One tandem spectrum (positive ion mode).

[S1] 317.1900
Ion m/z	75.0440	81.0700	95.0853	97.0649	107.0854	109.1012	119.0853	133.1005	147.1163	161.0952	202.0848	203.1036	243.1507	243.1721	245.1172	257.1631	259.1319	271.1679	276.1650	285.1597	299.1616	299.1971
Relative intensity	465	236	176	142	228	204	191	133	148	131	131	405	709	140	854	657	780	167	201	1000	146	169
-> Fragments with one fitting formula: 147.1163 C11H15+, 133.1005 C10H13+, 119.0853 C9H11+, 109.1012 C8H13+, 107.0854 C8H11+, 97.0649 C6H9O+, 95.0853 C7H11+, 81.0700 C6H9+, 75.0440 C3H7O2+. RT = 9.1 min

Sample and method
Organism: Pseudo-nitzschia galaxiae
Acquired on: Q-Exactive
Sample: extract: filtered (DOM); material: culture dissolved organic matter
Project: Pseudonitzschia Metabolomes
